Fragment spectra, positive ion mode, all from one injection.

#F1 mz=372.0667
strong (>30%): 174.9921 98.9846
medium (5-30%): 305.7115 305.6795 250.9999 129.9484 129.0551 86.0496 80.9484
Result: Low-mass fragments fit 129.0551 C6H9O3+. Candidate ion formulas, none certain: C9H20NNaO11P+, score 0.25. RT 55 s.

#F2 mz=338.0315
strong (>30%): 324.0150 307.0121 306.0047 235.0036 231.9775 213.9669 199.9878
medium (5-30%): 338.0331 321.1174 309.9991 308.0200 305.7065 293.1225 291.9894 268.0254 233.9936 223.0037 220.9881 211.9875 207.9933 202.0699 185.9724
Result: Neutral losses: C2H4 to 309.9991, CH2O to 308.0200, CH4O to 306.0047, C2H6O to 291.9894. RT 60 s.

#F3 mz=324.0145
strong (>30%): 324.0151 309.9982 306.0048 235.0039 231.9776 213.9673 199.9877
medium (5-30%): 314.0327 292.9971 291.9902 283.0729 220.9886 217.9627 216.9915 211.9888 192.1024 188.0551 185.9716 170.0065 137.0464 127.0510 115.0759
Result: Neutral losses: H2O to 306.0048. Low-mass fragments fit 115.0759 C6H11O2+. Candidate ion formulas, none certain: C8H12N3O7P2+, score 0.25. RT 61 s.

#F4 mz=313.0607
strong (>30%): 177.0215 [C6H9O4S+ (C5H4N4O lost)] 137.0457 [C5H5N4O+ (C6H8O4S lost)]
medium (5-30%): 313.0606 [C11H13N4O5S+ (precursor)] 243.9775 159.0110 [C6H7O3S+ (C5H6N4O2 lost)] 105.0008 [C3H5O2S+]
Result: Likely formula C11H12N4O5S ([M+H]+, ion C11H13N4O5S+). Estimated probability 0.89. RT 64 s.

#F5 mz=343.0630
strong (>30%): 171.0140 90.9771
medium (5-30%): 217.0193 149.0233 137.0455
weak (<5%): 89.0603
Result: Candidate ion formulas, none certain: C12H16N4O4PS+, score 0.20. RT 66 s.

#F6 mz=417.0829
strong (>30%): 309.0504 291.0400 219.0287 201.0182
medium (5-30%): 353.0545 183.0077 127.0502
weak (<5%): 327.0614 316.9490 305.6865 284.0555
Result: Low-mass fragments fit 127.0502 C5H7N2O2+. Candidate ion formulas, none certain: C21H13N4O6+, score 0.28. RT 67 s.

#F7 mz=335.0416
strong (>30%): 335.0417 [C11H12N4NaO5S+ (precursor)] 320.0183 [C10H9N4NaO5S+•] 160.1331 160.0968 159.0276 [C5H4N4NaO+ (C6H8O4S lost)] 87.0445 [C4H7O2+]
medium (5-30%): 317.0324 [C11H10N4NaO4S+ (H2O lost)] 293.9574 272.0513 [C10H9N4NaO4+•] 267.0768 243.0487 [C9H8N4NaO3+ (C2H4O2S lost)] 202.1438 201.0377 [C7H6N4NaO2+ (C4H6O3S lost)] 144.1016 127.0504 [C5H7N2O2+] 118.0864 101.0601 [C5H9O2+] 82.9455
weak (<5%): 309.0488 255.0493 [C10H8N4NaO3+ (CH4O2S lost)] 209.0395 142.1231
Result: Likely formula C11H12N4O5S ([M+Na]+, ion C11H12N4NaO5S+). Another ion of the same compound would help confirm this. Estimated probability 0.81. RT 67 s.

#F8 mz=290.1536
strong (>30%): 245.0953 [C10H17N2O3S+ (C2H7N lost)] 181.0971 [C9H13N2O2+ (C3H11NOS lost)]
medium (5-30%): 248.9567 243.9776 227.0844 [C10H15N2O2S+ (C2H9NO lost)] 125.0710 [C6H9N2O+ (C6H15NO2S lost)]
weak (<5%): 174.0383
Result: Ion formula probably C12H24N3O3S+. Estimated probability 0.62. RT 69 s.

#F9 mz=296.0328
strong (>30%): 273.0165 255.0061 [C9H7N2O5S+ (C2H3N lost)] 229.0269 [C8H9N2O4S+ (C3HNO lost)] 227.0112 [C8H7N2O4S+ (C3H3NO lost)] 211.0163 [C8H7N2O3S+ (C3H3NO2 lost)]
medium (5-30%): 245.0217 197.0008 [C7H5N2O3S+ (C4H5NO2 lost)] 125.0711
weak (<5%): 97.0764
Result: Ion formula probably C11H10N3O5S+. Another ion of the same compound would help confirm this. Estimated probability 0.85. RT 70 s.

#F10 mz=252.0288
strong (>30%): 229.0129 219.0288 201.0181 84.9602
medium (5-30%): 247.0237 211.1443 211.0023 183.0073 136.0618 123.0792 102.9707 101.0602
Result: Reads as calcium adduct ion (CaC8H13O5Na+). Estimated probability 0.66. RT 70 s.

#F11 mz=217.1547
strong (>30%): 172.0967 [C8H14NO3+ (C2H7N lost)] 80.9482
medium (5-30%): 175.0867 158.0596 147.0801 144.0808 130.0862 [C6H12NO2+ (C4H9NO lost)] 130.0645 129.0699 126.0915 [C7H12NO+ (C3H9NO2 lost)] 121.0645 [C8H9O+ (C2H12N2O2 lost)] 108.0527 107.0493 [C7H7O+ (C3H14N2O2 lost)] 90.9770 84.0813 [C5H10N+ (C5H11NO3 lost)]
weak (<5%): 130.9149 77.1033
Result: Ion formula probably C10H21N2O3+. Estimated probability 0.67. RT 123 s.

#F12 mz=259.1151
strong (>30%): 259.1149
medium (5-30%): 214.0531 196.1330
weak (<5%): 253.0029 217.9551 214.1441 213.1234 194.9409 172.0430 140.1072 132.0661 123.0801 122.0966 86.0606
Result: Ion formula C10H20NaO6+; adduct and structure open. Another ion of the same compound would help confirm this. RT 128 s.

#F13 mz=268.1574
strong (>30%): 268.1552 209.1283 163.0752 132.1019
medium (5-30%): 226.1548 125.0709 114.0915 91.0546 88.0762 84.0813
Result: Low-mass fragments fit 132.1019 C6H14NO2+, 91.0546 C7H7+, 88.0762 C4H10NO+, 84.0813 C5H10N+. RT 143 s.

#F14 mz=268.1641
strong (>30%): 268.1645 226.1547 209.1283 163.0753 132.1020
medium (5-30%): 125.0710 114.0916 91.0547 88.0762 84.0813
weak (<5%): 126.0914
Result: Neutral losses: C2H2O to 226.1547. Low-mass fragments fit 132.1020 C6H14NO2+, 125.0710 C6H9N2O+, 114.0916 C6H12NO+, 91.0547 C7H7+, 88.0762 C4H10NO+, 84.0813 C5H10N+. RT 144 s.

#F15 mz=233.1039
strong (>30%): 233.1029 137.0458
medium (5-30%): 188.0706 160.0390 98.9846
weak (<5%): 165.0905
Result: Candidate ion formulas, none certain: C11H13N4O2+, score 0.51. If right, neutral C11H12N4O2, [M+H]+. If C11H13N4O2+: fragments: 160.0390 C9H6NO2+, 137.0458 C5H5N4O+. RT 148 s.

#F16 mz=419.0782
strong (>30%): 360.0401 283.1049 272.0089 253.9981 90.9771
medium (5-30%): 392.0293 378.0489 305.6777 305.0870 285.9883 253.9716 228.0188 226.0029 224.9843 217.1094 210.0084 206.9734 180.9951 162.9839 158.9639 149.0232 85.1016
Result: Low-mass fragments fit 85.1016 C6H13+. Candidate ion formulas, none certain: C14H20N4O7PS+, score 0.16. RT 167 s.

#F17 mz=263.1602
strong (>30%): 199.1805 181.1699 158.1357 158.0811 [C7H12NO3+ (C4H11NO2 lost)] 142.1227 [C8H16NO+ (C3H7NO4 lost)] 129.1149 120.1097 111.1046 87.0445 [C4H7O2+ (C7H16N2O3 lost)]
medium (5-30%): 257.2216 218.1759 218.1572 196.1623 167.1412 162.1316 141.1386 [C8H17N2+ (C3H6O5 lost)] 136.0756 [C8H10NO+ (C3H13NO4 lost)] 120.0811 [C8H10N+ (C3H13NO5 lost)] 116.0710 [C5H10NO2+ (C6H13NO3 lost)] 114.0917 [C6H12NO+ (C5H11NO4 lost)] 84.0812 [C5H10N+ (C6H13NO5 lost)] 83.0735
Result: Ion formula probably C11H23N2O5+. This spectrum alone may not be enough to confirm it. Estimated probability 0.54. RT 175 s.

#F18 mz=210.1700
strong (>30%): 193.1434 [C9H21O4+ (NH3 lost)] 137.0597 117.0912 [C6H13O2+ (C3H11NO2 lost)]
medium (5-30%): 192.1017 175.1325 [C9H19O3+ (H2O + NH3 lost)] 165.0659 154.0862 121.0649 91.0547 [C7H7+ (C2H17NO4 lost)]
Result: Ion formula probably C9H24NO4+. This spectrum alone may not be enough to confirm it. Estimated probability 0.72. RT 181 s.
Structure candidates for C9H20O4 [M+NH4]+, most likely first: 0.08 1-[2-(2-hydroxypropoxy)propoxy]propan-2-ol, CC(O)COCC(C)OCC(C)O | 0.05 3-[3-(3-hydroxypropoxy)propoxy]propan-1-ol, OCCCOCCCOCCCO | 0.87 none of these

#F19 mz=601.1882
strong (>30%): 601.1889 [C28H34NaO13+ (precursor)]
medium (5-30%): 365.1204 [C16H22NaO8+] 80.9484
weak (<5%): 513.1398 [C26H25O11+ (C2H9NaO2 lost)] 347.1115 283.1072 277.0671 [C12H14NaO6+] 179.9574 129.0531 [C4H10NaO3+] 127.0538 [C10H7+]
Result: Ion formula probably C28H34NaO13+. Estimated probability 0.73. RT 187 s.

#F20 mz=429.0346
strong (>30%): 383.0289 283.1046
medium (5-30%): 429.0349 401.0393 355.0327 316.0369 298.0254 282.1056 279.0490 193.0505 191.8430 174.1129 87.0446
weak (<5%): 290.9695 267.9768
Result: Neutral losses: CO to 401.0393, CH2O2 to 383.0289. Low-mass fragments fit 174.1129 C8H16NO3+, 87.0446 C4H7O2+. RT 187 s.

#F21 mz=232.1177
strong (>30%): 172.0968 [C8H14NO3+ (C2H4O2 lost)] 87.0446 [C4H7O2+ (C6H11NO3 lost)]
medium (5-30%): 168.0493
weak (<5%): 177.0547
Result: [M+H]+ of C10H17NO5; best candidate, uncertain: 2-[acetyl(2-acetyloxyethyl)amino]ethyl acetate, CC(=O)OCCN(CCOC(C)=O)C(C)=O. Estimated probability 0.50. RT 197 s.
Structure candidates for C10H17NO5 [M+H]+, most likely first: 0.50 2-[acetyl(2-acetyloxyethyl)amino]ethyl acetate, CC(=O)OCCN(CCOC(C)=O)C(C)=O | 0.50 none of these

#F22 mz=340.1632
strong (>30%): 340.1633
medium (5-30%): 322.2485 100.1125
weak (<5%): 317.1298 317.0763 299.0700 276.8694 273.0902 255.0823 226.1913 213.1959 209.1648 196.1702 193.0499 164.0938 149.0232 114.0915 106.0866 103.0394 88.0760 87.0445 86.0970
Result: Ion formula C17H23N3NaO3+; adduct and structure open. Another ion of the same compound would help confirm this. RT 200 s.

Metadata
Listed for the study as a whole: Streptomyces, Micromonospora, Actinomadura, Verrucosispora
Mass spectrometer: Q Exactive
Preparation in this study: Strains grown 7 days in medium A1 at 30 C, broth extracted with EtOAc, dissolved in MeOH at 2 mg/mL; Vanquish UHPLC, Kinetex C18 column, Q Exactive positive mode DDA.
Method: Q Exactive, C18, positive mode
Time: 7 days
Material: bacterial culture crude extract
Medium: medium A1
Strain: PTE-017
Extract: ethyl acetate
Data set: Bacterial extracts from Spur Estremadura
